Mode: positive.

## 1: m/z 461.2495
461.2504 100 precursor
133.0647 16 C9H9O+
119.0855 11 C9H11+
134.0681 8
120.0888 5
113.0596 4 C6H9O2+
135.0806 2 C9H11O+
282.1410 2
281.1374 2 C15H21O5+
107.0853 2 C8H11+
136.0839 1
264.1300 1
120.9871 1
263.1280 1 C15H19O4+
151.0748 1
131.0701 1
95.0492 1
Interpretation: Ion C24H38NaO7+, likely [M+Na]+ of C24H38O7; structure open. Another ion of the same compound would help confirm this. (p = 0.85). Observed at 4.7 min.

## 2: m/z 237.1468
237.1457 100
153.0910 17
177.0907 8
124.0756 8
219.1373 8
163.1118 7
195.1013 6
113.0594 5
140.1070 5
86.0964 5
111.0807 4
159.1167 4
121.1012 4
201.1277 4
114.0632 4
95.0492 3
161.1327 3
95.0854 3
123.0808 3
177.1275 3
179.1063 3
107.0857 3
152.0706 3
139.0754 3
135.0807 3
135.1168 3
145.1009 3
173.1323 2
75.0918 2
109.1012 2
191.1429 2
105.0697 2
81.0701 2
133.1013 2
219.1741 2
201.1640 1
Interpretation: Losses from the precursor: H2O to 219.1373, C3H6 to 195.1013. Fragments with one fitting formula: 173.1323 C13H17+, 163.1118 C11H15O+, 161.1327 C12H17+, 159.1167 C12H15+, 145.1009 C11H13+, 135.1168 C10H15+, 133.1013 C10H13+, 121.1012 C9H13+, 111.0807 C7H11O+, 109.1012 C8H13+, 107.0857 C8H11+, 105.0697 C8H9+, 95.0854 C7H11+, 95.0492 C6H7O+, 86.0964 C5H12N+, 81.0701 C6H9+, 75.0918 C3H11N2+. Observed at 2.9 min.

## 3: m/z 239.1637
223.1694 100
95.0855 93 C7H11+
109.1012 90 C8H13+
81.0700 81 C6H9+
123.1166 61 C9H15+
121.1010 58 C9H13+
107.0854 56 C8H11+
149.1322 49 C11H17+
135.1167 42 C10H15+
205.1945 38
93.0700 37 C7H9+
83.0857 36 C6H11+
147.1168 35 C11H15+
85.0649 34 C5H9O+
163.1481 33 C12H19+
205.1591 32
99.0802 26 C6H11O+
97.1011 23 C7H13+
111.0804 23 C7H11O+
139.0752 21 C8H11O2+
105.0698 21 C8H9+
187.1486 19
91.0543 19 C7H7+
145.1015 19 C11H13+
119.0858 17 C9H11+
97.0649 17 C6H9O+
125.0963 15 C8H13O+
177.1646 14 C13H21+
195.1385 14 C12H19O2+
133.1014 13 C10H13+
223.2066 13
113.0599 13 C6H9O2+
165.1280 13 C11H17O+
131.0858 13 C10H11+
83.0493 12 C5H7O+
79.0544 12 C6H7+
Interpretation: Ion C14H23O3+, likely [M+H]+ of C14H22O3; structure open. (p = 0.84). Observed at 3.6 min.

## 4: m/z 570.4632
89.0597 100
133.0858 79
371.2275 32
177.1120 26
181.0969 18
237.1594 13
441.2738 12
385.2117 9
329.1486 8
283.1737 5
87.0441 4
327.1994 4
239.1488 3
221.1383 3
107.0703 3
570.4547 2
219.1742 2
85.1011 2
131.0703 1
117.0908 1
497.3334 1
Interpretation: Fragments with one fitting formula: 133.0858 C6H13O3+, 89.0597 C4H9O2+. Observed at 6.0 min.

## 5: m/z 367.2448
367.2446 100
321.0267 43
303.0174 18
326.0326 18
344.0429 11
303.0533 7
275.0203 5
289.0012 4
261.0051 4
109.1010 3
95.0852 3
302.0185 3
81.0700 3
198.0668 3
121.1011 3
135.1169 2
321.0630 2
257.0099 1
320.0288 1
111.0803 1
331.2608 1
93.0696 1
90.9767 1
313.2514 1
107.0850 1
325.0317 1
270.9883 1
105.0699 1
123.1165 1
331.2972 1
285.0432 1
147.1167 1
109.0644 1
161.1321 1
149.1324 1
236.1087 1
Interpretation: Best ion formula, uncertain: C19H36NaO5+. Another ion of the same compound would help confirm this. Observed at 4.7 min.

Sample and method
Source: Homo sapiens
Acquired on: Q Exactive
Study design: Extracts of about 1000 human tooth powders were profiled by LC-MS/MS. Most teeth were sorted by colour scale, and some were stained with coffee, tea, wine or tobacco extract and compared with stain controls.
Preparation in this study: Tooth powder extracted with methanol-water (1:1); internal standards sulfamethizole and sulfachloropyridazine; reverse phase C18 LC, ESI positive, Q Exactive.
Material: tooth powder
Method: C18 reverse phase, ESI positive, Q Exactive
Clinical group: no disease reported
Extract: methanol-water (1:1)
Data set: phase2 1000 teeth
